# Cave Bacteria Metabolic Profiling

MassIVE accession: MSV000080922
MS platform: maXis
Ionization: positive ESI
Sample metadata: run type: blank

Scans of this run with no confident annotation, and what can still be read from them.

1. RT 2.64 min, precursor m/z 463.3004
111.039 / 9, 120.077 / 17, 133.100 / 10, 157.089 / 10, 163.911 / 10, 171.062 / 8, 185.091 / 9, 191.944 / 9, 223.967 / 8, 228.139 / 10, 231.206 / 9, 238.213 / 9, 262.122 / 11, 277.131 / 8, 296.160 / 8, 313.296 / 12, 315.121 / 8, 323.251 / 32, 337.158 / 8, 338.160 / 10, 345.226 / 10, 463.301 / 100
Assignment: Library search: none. Candidate ion formulas, none certain: C22H43N2O8+ 0.09.

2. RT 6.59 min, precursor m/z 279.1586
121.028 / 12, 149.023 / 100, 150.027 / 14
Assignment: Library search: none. No formula scored well.

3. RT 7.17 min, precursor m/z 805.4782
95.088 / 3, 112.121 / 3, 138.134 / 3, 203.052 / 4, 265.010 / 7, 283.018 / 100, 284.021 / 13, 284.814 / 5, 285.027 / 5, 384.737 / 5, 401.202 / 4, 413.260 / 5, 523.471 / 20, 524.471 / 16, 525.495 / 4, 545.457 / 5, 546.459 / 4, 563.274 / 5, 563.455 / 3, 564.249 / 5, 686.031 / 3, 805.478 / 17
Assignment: Tentative composition C39H75NaO13P+.
Peaks: 805.478 C39H75NaO13P+ precursor; 525.495 C35H66NaO+; 203.052 C6H12NaO6+

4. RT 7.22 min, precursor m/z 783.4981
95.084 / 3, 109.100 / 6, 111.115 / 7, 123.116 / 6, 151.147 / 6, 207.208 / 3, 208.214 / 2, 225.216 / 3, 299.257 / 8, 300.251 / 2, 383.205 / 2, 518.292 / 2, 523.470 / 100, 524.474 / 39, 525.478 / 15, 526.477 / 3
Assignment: A weak lead: PI 30:0, C39H75O13P, [M+H]+.
Peaks: 299.257 C18H35O3+; 151.147 C11H19+; 123.116 C9H15+; 111.115 C8H15+; 109.100 C8H13+

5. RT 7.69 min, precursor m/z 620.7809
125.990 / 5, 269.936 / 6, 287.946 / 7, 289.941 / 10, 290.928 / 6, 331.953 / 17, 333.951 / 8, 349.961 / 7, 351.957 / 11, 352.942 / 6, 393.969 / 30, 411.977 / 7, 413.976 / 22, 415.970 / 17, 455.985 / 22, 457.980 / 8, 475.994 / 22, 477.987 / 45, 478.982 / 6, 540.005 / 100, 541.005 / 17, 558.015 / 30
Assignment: Reads as inorganic or metal-containing ion.

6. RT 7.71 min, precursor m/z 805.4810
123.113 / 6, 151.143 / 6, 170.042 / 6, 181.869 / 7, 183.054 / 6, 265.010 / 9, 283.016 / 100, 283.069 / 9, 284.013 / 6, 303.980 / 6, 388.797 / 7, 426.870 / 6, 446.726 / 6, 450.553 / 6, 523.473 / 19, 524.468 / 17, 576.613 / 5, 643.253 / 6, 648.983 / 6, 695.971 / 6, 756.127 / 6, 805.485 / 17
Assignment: A weak lead: PI 30:0, C39H75O13P, [M+Na]+.

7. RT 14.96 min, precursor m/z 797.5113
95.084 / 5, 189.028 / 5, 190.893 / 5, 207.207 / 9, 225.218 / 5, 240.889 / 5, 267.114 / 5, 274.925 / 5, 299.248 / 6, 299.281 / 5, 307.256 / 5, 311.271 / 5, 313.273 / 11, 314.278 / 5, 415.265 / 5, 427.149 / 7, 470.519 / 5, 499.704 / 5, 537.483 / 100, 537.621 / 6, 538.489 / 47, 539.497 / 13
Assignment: Probably PI 31:0, C40H77O13P, as [M+H]+.
Peaks: 313.273 C19H37O3+; 311.271 C23H35+

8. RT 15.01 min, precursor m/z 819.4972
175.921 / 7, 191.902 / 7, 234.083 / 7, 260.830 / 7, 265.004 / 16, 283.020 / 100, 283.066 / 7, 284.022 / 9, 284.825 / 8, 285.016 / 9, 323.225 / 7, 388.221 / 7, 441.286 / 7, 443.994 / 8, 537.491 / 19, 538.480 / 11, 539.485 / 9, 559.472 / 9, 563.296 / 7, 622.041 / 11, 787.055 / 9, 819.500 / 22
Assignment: A weak lead: PI 31:0, C40H77O13P, [M+Na]+.
Peaks: 819.500 C40H77NaO13P+ precursor; 323.225 C19H31O4+
